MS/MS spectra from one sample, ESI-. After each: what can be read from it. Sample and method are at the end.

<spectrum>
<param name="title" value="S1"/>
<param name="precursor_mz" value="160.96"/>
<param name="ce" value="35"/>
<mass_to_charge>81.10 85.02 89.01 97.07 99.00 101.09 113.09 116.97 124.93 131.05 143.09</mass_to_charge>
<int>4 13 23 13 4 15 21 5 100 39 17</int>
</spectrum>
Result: Tentative composition C6H3Cl2O-. Possibly formed in the source. Observed at 37.5 min.

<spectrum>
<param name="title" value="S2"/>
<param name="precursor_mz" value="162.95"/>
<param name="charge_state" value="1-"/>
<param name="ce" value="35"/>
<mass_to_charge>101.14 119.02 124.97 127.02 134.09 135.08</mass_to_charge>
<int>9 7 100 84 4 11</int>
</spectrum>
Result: Likely inorganic or metal-containing ion. A better scan would help confirm this. Observed at 37.5 min.

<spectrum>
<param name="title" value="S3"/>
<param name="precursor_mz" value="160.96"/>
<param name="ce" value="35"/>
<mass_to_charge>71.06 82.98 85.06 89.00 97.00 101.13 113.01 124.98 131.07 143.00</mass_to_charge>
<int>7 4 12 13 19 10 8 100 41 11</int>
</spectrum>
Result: Tentative composition C6H3Cl2O-. Observed at 37.6 min.

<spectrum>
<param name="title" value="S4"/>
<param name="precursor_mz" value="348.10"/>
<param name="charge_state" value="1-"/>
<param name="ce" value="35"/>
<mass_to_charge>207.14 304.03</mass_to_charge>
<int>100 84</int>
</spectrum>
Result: Tentative composition C16H18N3O4S-. A better scan would help confirm this. Observed at 37.6 min.

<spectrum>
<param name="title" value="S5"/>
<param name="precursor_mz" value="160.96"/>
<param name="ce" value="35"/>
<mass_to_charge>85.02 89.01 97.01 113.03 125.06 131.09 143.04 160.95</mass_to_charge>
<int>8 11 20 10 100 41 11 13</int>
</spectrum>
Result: Ion formula C6H3Cl2O-; adduct and structure open. Possibly formed in the source. Observed at 37.6 min.

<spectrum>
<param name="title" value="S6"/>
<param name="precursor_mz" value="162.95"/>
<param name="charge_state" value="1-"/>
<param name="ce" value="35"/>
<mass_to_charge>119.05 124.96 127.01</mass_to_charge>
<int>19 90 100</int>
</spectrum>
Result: Likely inorganic or metal-containing ion. A better scan would help confirm this. Observed at 37.6 min.

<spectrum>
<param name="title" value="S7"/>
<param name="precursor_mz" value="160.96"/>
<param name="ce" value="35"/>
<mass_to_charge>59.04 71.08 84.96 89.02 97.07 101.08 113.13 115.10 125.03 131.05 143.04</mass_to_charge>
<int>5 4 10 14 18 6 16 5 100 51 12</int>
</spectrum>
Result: Ion formula C6H3Cl2O-; adduct and structure open. A better scan would help confirm this. Observed at 37.6 min.

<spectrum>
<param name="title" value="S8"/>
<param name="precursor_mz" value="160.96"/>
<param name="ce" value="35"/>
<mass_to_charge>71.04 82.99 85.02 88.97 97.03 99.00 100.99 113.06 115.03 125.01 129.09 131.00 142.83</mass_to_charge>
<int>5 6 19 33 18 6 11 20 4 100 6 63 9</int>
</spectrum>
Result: Ion formula C6H3Cl2O-; adduct and structure open. A better scan would help confirm this. Observed at 37.7 min.

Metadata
Listed for the study as a whole: Jatropha curcas, blank sample
Instrument: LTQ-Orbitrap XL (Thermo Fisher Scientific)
Sample metadata: isolate: KDRI2022_SE15_JC0004; organism: Jatropha curcas; tissue: fruit; dev stage: stage 4
Study: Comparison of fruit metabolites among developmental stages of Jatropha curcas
